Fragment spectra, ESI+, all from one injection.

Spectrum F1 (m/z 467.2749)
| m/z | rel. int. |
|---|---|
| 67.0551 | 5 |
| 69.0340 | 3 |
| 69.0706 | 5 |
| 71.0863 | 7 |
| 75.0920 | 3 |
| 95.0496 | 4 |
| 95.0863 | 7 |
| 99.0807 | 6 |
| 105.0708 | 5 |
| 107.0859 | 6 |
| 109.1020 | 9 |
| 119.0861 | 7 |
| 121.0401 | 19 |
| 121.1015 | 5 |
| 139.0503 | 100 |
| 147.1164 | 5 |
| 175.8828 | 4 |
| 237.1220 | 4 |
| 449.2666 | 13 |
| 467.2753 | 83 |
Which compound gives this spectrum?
Best ion formula, uncertain: C24H39N2O7+. This scan alone may not settle the call. (p = 0.75). It comes off at 4.0 min.
Peaks: m/z 467.2753 precursor | m/z 449.2666 C24H37N2O6+ (loss of H2O) | m/z 147.1164 C11H15+ | m/z 139.0503 C6H7N2O2+ | m/z 121.1015 C9H13+ | m/z 121.0401 C6H5N2O+ | m/z 119.0861 C9H11+ | m/z 109.1020 C8H13+ | m/z 107.0859 C8H11+ | m/z 105.0708 C8H9+ | m/z 99.0807 C6H11O+ | m/z 95.0863 C7H11+ | m/z 71.0863 C5H11+ | m/z 69.0706 C5H9+ | m/z 67.0551 C5H7+

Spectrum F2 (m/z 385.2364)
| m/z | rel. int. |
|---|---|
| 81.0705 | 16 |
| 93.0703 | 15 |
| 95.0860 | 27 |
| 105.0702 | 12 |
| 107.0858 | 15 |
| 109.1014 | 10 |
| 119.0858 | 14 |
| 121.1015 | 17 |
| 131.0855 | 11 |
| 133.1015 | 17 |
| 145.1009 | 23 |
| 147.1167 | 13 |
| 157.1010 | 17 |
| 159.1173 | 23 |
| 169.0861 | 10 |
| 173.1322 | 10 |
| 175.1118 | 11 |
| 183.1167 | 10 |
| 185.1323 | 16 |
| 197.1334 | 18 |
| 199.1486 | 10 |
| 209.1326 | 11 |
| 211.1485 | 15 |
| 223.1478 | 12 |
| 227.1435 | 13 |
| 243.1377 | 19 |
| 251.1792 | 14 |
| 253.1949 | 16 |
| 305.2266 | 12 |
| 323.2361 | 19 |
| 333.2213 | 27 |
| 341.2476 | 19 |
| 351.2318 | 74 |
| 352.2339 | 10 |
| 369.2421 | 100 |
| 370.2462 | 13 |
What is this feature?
Best ion formula, uncertain: C24H33O4+. Likely class: Steroids and steroid derivatives. (p = 0.87). It comes off at 4.0 min.
Peaks: m/z 341.2476 C23H33O2+ (loss of CO2) | m/z 305.2266 C23H29+ (loss of CH4O4) | m/z 253.1949 C19H25+ (loss of C5H8O4) | m/z 251.1792 C19H23+ (loss of C5H10O4) | m/z 243.1377 C16H19O2+ (loss of C8H14O2) | m/z 227.1435 C16H19O+ (loss of C8H14O3) | m/z 223.1478 C17H19+ (loss of C7H14O4) | m/z 211.1485 C16H19+ (loss of C8H14O4) | m/z 209.1326 C16H17+ (loss of C8H16O4) | m/z 199.1486 C15H19+ (loss of C9H14O4) | m/z 197.1334 C15H17+ (loss of C9H16O4) | m/z 185.1323 C14H17+ | m/z 183.1167 C14H15+ | m/z 175.1118 C12H15O+ | m/z 173.1322 C13H17+ | m/z 169.0861 C9H13O3+ | m/z 159.1173 C12H15+ | m/z 157.1010 C12H13+ | m/z 147.1167 C11H15+ | m/z 145.1009 C11H13+ | m/z 133.1015 C10H13+ | m/z 131.0855 C10H11+ | m/z 121.1015 C9H13+ | m/z 119.0858 C9H11+ | m/z 109.1014 C8H13+ | m/z 107.0858 C8H11+ | m/z 105.0702 C8H9+ | m/z 95.0860 C7H11+ | m/z 93.0703 C7H9+ | m/z 81.0705 C6H9+

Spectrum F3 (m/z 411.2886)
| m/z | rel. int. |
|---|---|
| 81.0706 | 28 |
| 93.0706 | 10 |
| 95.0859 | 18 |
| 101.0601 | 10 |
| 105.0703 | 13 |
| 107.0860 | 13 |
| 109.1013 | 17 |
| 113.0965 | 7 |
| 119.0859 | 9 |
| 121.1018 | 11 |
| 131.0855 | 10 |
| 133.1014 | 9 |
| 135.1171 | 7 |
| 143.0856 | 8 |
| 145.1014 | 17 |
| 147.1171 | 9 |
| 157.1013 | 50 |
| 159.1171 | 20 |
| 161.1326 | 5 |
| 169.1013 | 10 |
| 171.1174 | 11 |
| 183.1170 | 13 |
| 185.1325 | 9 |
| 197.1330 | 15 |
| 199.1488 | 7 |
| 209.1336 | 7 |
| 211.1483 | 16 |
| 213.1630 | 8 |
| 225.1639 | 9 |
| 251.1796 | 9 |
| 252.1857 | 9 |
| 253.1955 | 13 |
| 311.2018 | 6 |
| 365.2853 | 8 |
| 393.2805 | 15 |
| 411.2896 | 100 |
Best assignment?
Ion C27H39O3+, likely [M+H-2H2O]+ of C27H42O5; structure open. Likely class: Steroids and steroid derivatives. (p = 0.80). It comes off at 4.0 min.
Peaks: m/z 411.2896 precursor | m/z 393.2805 C27H37O2+ (loss of H2O) | m/z 365.2853 C26H37O+ (loss of CH2O2) | m/z 311.2018 C21H27O2+ (loss of C6H12O) | m/z 253.1955 C19H25+ (loss of C8H14O3) | m/z 251.1796 C19H23+ (loss of C8H16O3) | m/z 225.1639 C17H21+ (loss of C10H18O3) | m/z 211.1483 C16H19+ | m/z 209.1336 C16H17+ | m/z 199.1488 C15H19+ | m/z 197.1330 C15H17+ | m/z 185.1325 C14H17+ | m/z 183.1170 C14H15+ | m/z 171.1174 C13H15+ | m/z 169.1013 C13H13+ | m/z 161.1326 C12H17+ | m/z 159.1171 C12H15+ | m/z 157.1013 C12H13+ | m/z 147.1171 C11H15+ | m/z 145.1014 C11H13+ | m/z 143.0856 C11H11+ | m/z 135.1171 C10H15+ | m/z 133.1014 C10H13+ | m/z 131.0855 C10H11+ | m/z 121.1018 C9H13+ | m/z 119.0859 C9H11+ | m/z 113.0965 C7H13O+ | m/z 109.1013 C8H13+ | m/z 107.0860 C8H11+ | m/z 105.0703 C8H9+ | m/z 101.0601 C5H9O2+ | m/z 95.0859 C7H11+ | m/z 93.0706 C7H9+ | m/z 81.0706 C6H9+

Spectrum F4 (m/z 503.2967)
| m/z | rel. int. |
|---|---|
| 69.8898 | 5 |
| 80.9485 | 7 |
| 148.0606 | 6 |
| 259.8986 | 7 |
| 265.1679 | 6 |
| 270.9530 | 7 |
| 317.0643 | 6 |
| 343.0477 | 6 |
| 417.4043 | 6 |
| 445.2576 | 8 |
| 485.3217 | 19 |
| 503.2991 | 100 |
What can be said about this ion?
Composition C27H44NaO7+; not identified further. This scan alone may not settle the call. It comes off at 4.0 min.

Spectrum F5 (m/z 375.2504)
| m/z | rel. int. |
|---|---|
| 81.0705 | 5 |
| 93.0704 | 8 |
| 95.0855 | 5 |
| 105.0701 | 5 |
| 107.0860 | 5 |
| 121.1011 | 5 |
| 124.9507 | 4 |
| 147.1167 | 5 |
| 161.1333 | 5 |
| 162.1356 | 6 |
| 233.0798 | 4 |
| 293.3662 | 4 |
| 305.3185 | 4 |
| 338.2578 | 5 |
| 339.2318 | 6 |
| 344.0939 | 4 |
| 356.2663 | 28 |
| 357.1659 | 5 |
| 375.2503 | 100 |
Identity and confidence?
By mass alone: 161.1333 C12H17+, 147.1167 C11H15+, 121.1011 C9H13+, 107.0860 C8H11+, 105.0701 C8H9+, 95.0855 C7H11+, 93.0704 C7H9+, 81.0705 C6H9+. No formula scored well. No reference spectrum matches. It comes off at 4.1 min.

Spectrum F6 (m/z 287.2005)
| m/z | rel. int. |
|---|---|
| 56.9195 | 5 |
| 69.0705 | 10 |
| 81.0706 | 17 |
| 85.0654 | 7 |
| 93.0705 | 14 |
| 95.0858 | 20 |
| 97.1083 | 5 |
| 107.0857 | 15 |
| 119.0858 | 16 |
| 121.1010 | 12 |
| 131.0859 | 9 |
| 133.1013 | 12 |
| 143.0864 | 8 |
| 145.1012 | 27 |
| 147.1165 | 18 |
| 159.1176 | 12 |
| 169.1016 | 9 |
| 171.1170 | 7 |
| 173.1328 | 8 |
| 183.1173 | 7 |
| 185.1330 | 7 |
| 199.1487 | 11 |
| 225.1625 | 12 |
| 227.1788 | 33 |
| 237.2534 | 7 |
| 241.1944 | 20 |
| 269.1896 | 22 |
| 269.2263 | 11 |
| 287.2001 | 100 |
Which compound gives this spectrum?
Composition C19H27O2+; not identified further. (p = 0.99). It comes off at 4.1 min.
Peaks: m/z 287.2001 precursor | m/z 269.1896 C19H25O+ (loss of H2O) | m/z 199.1487 C15H19+ (loss of C4H8O2) | m/z 185.1330 C14H17+ (loss of C5H10O2) | m/z 183.1173 C14H15+ (loss of C5H12O2) | m/z 173.1328 C13H17+ (loss of C6H10O2) | m/z 171.1170 C13H15+ (loss of C6H12O2) | m/z 169.1016 C13H13+ (loss of C6H14O2) | m/z 159.1176 C12H15+ (loss of C7H12O2) | m/z 147.1165 C11H15+ (loss of C8H12O2) | m/z 145.1012 C11H13+ (loss of C8H14O2) | m/z 143.0864 C11H11+ (loss of C8H16O2) | m/z 133.1013 C10H13+ (loss of C9H14O2) | m/z 131.0859 C10H11+ (loss of C9H16O2) | m/z 121.1010 C9H13+ (loss of C10H14O2) | m/z 119.0858 C9H11+ (loss of C10H16O2) | m/z 107.0857 C8H11+ (loss of C11H16O2) | m/z 95.0858 C7H11+ (loss of C12H16O2) | m/z 93.0705 C7H9+ (loss of C12H18O2) | m/z 85.0654 C5H9O+ | m/z 81.0706 C6H9+ | m/z 69.0705 C5H9+

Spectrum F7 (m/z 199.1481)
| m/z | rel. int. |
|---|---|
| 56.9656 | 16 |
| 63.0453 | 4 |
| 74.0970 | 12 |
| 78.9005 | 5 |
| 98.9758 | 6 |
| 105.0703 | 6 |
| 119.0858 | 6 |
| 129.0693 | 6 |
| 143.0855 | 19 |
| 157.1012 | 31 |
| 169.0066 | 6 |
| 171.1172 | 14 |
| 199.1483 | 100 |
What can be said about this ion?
Composition C15H19+; not identified further. This scan alone may not settle the call. (p = 0.98). It comes off at 4.1 min.
Peaks: m/z 199.1483 precursor | m/z 171.1172 C13H15+ (loss of C2H4) | m/z 157.1012 C12H13+ (loss of C3H6) | m/z 143.0855 C11H11+ (loss of C4H8) | m/z 129.0693 C10H9+ (loss of C5H10) | m/z 119.0858 C9H11+ (loss of C6H8) | m/z 105.0703 C8H9+ (loss of C7H10)

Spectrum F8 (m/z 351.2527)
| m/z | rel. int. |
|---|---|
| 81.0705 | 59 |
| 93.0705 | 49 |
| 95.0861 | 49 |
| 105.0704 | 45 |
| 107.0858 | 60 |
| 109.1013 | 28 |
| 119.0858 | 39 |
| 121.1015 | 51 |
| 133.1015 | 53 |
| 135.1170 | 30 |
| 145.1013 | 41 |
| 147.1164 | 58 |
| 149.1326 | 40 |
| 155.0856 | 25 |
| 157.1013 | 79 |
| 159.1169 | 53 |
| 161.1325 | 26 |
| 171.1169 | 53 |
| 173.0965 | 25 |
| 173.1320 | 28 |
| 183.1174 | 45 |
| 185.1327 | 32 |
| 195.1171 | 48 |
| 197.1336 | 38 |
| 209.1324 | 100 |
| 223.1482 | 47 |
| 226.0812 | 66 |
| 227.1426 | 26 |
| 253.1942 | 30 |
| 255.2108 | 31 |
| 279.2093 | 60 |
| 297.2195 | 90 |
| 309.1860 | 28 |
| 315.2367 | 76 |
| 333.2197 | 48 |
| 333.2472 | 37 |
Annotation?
Ion C21H35O4+, likely [M+H]+ of C21H34O4; structure open. (p = 0.92). It comes off at 4.1 min.
Candidates for C21H34O4 [M+H]+, with the chance of each: Tetrahydrocorticosterone, CC12CC(O)C3C(CCC4CC(O)CCC43C)C1CCC2C(=O)CO, p=0.27 | Pregnanetriolone, CC(O)C1(O)CCC2C3CCC4CC(O)CCC4(C)C3C(=O)CC21C, p=0.08 | CC(=O)C1CCC2C3CC(O)C4CC(O)CCC4(C)C3C(O)CC12C, p=0.03 | other, p=0.62
Peaks: m/z 255.2108 C19H27+ (loss of C2H8O4) | m/z 185.1327 C14H17+ (loss of C7H18O4) | m/z 183.1174 C14H15+ (loss of C7H20O4) | m/z 173.1320 C13H17+ (loss of C8H18O4) | m/z 173.0965 C12H13O+ (loss of C9H22O3) | m/z 171.1169 C13H15+ (loss of C8H20O4) | m/z 161.1325 C12H17+ (loss of C9H18O4) | m/z 159.1169 C12H15+ (loss of C9H20O4) | m/z 157.1013 C12H13+ (loss of C9H22O4) | m/z 155.0856 C12H11+ (loss of C9H24O4) | m/z 149.1326 C11H17+ | m/z 147.1164 C11H15+ | m/z 145.1013 C11H13+ | m/z 135.1170 C10H15+ | m/z 133.1015 C10H13+ | m/z 121.1015 C9H13+ | m/z 119.0858 C9H11+ | m/z 109.1013 C8H13+ | m/z 107.0858 C8H11+ | m/z 105.0704 C8H9+ | m/z 95.0861 C7H11+ | m/z 93.0705 C7H9+ | m/z 81.0705 C6H9+

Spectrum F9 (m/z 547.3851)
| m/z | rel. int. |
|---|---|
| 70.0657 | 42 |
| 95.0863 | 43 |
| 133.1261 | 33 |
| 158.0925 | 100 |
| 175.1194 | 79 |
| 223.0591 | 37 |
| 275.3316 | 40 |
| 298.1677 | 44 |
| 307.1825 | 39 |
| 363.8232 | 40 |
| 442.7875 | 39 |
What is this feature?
Best ion formula, uncertain: C30H51N4O5+. Another ion of the same compound would help confirm this. (p = 0.80). It comes off at 4.1 min.
Peaks: m/z 298.1677 C18H22N2O2+• | m/z 223.0591 C9H9N3O4+• | m/z 175.1194 C6H15N4O2+ | m/z 158.0925 C6H12N3O2+ | m/z 95.0863 C7H11+ | m/z 70.0657 C4H8N+

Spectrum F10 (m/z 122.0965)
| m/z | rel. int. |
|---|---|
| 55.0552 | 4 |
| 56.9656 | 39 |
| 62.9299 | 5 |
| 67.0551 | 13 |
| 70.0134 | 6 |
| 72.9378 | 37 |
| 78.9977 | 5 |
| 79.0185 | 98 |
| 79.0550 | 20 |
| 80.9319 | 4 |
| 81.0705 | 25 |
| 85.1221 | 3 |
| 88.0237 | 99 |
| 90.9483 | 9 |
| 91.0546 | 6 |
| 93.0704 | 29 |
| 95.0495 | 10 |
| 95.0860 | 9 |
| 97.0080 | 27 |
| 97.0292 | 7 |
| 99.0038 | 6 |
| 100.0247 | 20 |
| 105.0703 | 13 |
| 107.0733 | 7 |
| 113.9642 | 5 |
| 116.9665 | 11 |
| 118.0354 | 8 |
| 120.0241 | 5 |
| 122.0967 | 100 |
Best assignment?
Composition C8H12N+; not identified further. It comes off at 4.1 min.

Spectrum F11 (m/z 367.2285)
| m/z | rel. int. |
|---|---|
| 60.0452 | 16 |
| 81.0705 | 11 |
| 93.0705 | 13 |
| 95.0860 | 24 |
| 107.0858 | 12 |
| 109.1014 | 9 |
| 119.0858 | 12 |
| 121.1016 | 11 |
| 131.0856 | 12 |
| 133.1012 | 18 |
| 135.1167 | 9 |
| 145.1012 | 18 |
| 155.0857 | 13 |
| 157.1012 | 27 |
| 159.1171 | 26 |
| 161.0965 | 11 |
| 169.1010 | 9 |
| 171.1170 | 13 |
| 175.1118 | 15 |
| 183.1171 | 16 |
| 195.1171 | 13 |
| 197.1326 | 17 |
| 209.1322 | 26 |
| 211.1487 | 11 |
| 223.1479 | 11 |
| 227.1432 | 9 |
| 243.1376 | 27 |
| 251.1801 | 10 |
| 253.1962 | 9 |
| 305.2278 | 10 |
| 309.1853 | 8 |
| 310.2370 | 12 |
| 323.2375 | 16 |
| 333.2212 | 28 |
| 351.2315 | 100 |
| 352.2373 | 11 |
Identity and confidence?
Best ion formula, uncertain: C24H31O3+. (p = 0.74). It comes off at 4.1 min.
Peaks: m/z 323.2375 C23H31O+ (loss of CO2) | m/z 309.1853 C21H25O2+ (loss of C3H6O) | m/z 305.2278 C23H29+ (loss of CH2O3) | m/z 253.1962 C19H25+ (loss of C5H6O3) | m/z 251.1801 C19H23+ (loss of C5H8O3) | m/z 243.1376 C16H19O2+ (loss of C8H12O) | m/z 227.1432 C16H19O+ (loss of C8H12O2) | m/z 223.1479 C17H19+ (loss of C7H12O3) | m/z 211.1487 C16H19+ (loss of C8H12O3) | m/z 209.1322 C16H17+ (loss of C8H14O3) | m/z 197.1326 C15H17+ (loss of C9H14O3) | m/z 195.1171 C15H15+ (loss of C9H16O3) | m/z 183.1171 C14H15+ (loss of C10H16O3) | m/z 175.1118 C12H15O+ (loss of C12H16O2) | m/z 171.1170 C13H15+ (loss of C11H16O3) | m/z 169.1010 C13H13+ (loss of C11H18O3) | m/z 161.0965 C11H13O+ | m/z 159.1171 C12H15+ | m/z 157.1012 C12H13+ | m/z 155.0857 C12H11+ | m/z 145.1012 C11H13+ | m/z 135.1167 C10H15+ | m/z 133.1012 C10H13+ | m/z 131.0856 C10H11+ | m/z 121.1016 C9H13+ | m/z 119.0858 C9H11+ | m/z 109.1014 C8H13+ | m/z 107.0858 C8H11+ | m/z 95.0860 C7H11+ | m/z 93.0705 C7H9+ | m/z 81.0705 C6H9+

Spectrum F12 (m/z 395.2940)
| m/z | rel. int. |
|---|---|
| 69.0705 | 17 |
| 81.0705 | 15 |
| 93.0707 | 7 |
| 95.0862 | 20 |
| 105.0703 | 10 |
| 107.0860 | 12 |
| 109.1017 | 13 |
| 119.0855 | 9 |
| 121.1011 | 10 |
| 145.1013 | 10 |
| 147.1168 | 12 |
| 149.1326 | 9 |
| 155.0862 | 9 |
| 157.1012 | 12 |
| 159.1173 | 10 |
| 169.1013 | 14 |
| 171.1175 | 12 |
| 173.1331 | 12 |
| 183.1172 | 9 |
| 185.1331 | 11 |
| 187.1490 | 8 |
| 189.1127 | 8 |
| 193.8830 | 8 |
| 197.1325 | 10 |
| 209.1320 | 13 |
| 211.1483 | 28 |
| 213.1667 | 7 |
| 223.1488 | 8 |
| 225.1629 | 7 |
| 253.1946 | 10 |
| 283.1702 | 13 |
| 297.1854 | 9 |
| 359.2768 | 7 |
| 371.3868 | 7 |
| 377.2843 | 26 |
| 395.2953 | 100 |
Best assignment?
Losses from the precursor: H2O to 377.2843. By mass alone: 173.1331 C13H17+, 171.1175 C13H15+, 169.1013 C13H13+, 159.1173 C12H15+, 157.1012 C12H13+, 155.0862 C12H11+, 149.1326 C11H17+, 147.1168 C11H15+, 145.1013 C11H13+, 121.1011 C9H13+, 119.0855 C9H11+, 109.1017 C8H13+, 107.0860 C8H11+, 105.0703 C8H9+, 95.0862 C7H11+, 81.0705 C6H9+, 69.0705 C5H9+. No formula scored well. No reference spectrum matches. It comes off at 4.2 min.

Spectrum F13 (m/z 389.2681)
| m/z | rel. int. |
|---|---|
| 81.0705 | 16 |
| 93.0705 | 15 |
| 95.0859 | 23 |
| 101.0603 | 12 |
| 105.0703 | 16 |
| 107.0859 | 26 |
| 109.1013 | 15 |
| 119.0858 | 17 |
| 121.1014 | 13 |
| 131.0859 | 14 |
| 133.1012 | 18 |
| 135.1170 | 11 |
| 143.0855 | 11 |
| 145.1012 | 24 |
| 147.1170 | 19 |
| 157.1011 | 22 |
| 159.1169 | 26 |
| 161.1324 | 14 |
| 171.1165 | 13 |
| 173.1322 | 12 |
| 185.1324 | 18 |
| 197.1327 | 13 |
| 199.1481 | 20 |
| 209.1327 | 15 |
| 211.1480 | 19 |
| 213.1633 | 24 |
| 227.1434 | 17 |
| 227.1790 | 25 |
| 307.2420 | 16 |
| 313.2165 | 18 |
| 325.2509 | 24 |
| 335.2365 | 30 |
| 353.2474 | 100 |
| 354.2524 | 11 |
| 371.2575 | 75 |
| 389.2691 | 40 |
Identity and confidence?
[M+H-2H2O]+ of C24H40O6; probably CC(CCC(=O)O)C1CCC2C3C(O)C(O)C4CC(O)CCC4(C)C3CC(O)C12C or a near isomer. (p = 0.82). It comes off at 4.2 min.
Candidates, with the chance of each: 3beta,7alpha,12alpha-Trihydroxychol-5-en-24-oic Acid, CC(CCC(=O)O)C1CCC2C3C(O)C=C4CC(O)CCC4(C)C3CC(O)C12C as [M+H-H2O]+, p=0.11 | CC(CCC(=O)O)C1CCC2C3C(O)C(O)C4CC(O)CCC4(C)C3CC(O)C12C as [M+H-2H2O]+, p=0.05 | CC(CCC(=O)O)C1CCC2C3C(=O)C(O)C4CC(O)CCC4(C)C3CCC12C as [M+H-H2O]+, p=0.04 | other, p=0.80
Peaks: m/z 389.2691 precursor | m/z 353.2474 C24H33O2+ (loss of 2 H2O) | m/z 313.2165 C21H29O2+ (loss of C3H8O2) | m/z 307.2420 C23H31+ (loss of CH6O4) | m/z 227.1790 C17H23+ (loss of C7H14O4) | m/z 227.1434 C16H19O+ (loss of C8H18O3) | m/z 213.1633 C16H21+ (loss of C8H16O4) | m/z 211.1480 C16H19+ (loss of C8H18O4) | m/z 209.1327 C16H17+ (loss of C8H20O4) | m/z 199.1481 C15H19+ (loss of C9H18O4) | m/z 197.1327 C15H17+ (loss of C9H20O4) | m/z 185.1324 C14H17+ | m/z 173.1322 C13H17+ | m/z 171.1165 C13H15+ | m/z 161.1324 C12H17+ | m/z 159.1169 C12H15+ | m/z 157.1011 C12H13+ | m/z 147.1170 C11H15+ | m/z 145.1012 C11H13+ | m/z 143.0855 C11H11+ | m/z 135.1170 C10H15+ | m/z 133.1012 C10H13+ | m/z 131.0859 C10H11+ | m/z 121.1014 C9H13+ | m/z 119.0858 C9H11+ | m/z 109.1013 C8H13+ | m/z 107.0859 C8H11+ | m/z 105.0703 C8H9+ | m/z 101.0603 C5H9O2+ | m/z 95.0859 C7H11+ | m/z 93.0705 C7H9+ | m/z 81.0705 C6H9+

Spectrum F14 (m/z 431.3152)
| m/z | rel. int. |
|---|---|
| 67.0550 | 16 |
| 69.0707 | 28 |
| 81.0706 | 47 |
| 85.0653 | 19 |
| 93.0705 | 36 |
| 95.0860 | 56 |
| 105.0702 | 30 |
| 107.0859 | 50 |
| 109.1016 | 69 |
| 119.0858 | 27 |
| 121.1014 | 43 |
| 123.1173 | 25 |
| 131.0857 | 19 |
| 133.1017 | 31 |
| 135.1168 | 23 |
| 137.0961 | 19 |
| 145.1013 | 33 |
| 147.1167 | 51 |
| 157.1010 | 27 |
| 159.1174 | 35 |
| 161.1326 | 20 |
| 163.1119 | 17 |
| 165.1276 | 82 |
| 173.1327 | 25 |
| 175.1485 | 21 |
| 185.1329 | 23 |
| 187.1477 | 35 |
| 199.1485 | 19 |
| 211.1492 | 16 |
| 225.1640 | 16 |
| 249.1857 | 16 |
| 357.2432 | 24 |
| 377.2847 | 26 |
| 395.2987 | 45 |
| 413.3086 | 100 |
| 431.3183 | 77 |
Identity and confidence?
Composition C27H43O4+; not identified further. Likely class: Steroids and steroid derivatives. (p = 1.00). It comes off at 4.2 min.
Peaks: m/z 431.3183 precursor | m/z 377.2847 C27H37O+ (loss of 3 H2O) | m/z 357.2432 C23H33O3+ (loss of C4H10O) | m/z 249.1857 C16H25O2+ (loss of C11H18O2) | m/z 225.1640 C17H21+ | m/z 211.1492 C16H19+ | m/z 199.1485 C15H19+ | m/z 187.1477 C14H19+ | m/z 185.1329 C14H17+ | m/z 175.1485 C13H19+ | m/z 173.1327 C13H17+ | m/z 165.1276 C11H17O+ | m/z 163.1119 C11H15O+ | m/z 161.1326 C12H17+ | m/z 159.1174 C12H15+ | m/z 157.1010 C12H13+ | m/z 147.1167 C11H15+ | m/z 145.1013 C11H13+ | m/z 137.0961 C9H13O+ | m/z 135.1168 C10H15+ | m/z 133.1017 C10H13+ | m/z 131.0857 C10H11+ | m/z 123.1173 C9H15+ | m/z 121.1014 C9H13+ | m/z 119.0858 C9H11+ | m/z 109.1016 C8H13+ | m/z 107.0859 C8H11+ | m/z 105.0702 C8H9+ | m/z 95.0860 C7H11+ | m/z 93.0705 C7H9+ | m/z 85.0653 C5H9O+ | m/z 81.0706 C6H9+ | m/z 69.0707 C5H9+ | m/z 67.0550 C5H7+

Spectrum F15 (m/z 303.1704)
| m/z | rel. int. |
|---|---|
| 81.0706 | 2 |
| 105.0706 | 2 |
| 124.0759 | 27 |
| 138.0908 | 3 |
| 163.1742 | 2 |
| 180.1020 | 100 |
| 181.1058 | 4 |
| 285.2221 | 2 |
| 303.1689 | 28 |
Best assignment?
Best ion formula, uncertain: C17H23N2O3+. (p = 0.53). It comes off at 4.2 min.
Peaks: m/z 303.1689 precursor | m/z 180.1020 C10H14NO2+ (loss of C7H9NO) | m/z 124.0759 C7H10NO+ (loss of C10H13NO2)

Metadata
Species: Rattus norvegicus
MS platform: Q Exactive
Preparation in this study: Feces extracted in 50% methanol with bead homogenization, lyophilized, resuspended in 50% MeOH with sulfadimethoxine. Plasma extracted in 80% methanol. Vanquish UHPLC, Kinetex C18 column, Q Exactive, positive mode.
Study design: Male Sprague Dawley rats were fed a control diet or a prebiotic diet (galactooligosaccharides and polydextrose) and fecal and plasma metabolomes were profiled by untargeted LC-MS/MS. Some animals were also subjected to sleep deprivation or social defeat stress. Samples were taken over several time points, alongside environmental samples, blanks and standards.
Extract: methanol-water methanol-water (1:1)
Strain: Sprague Dawley
Time: time point 4
Latitude and longitude as deposited: 42.06 N, 87.67 W
Treatment: prebiotic diet (GOS and polydextrose)
Material: feces
Method: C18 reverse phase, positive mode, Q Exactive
Sleep: sleep deprivation
Project: ONR Primary - Stool and Plasma
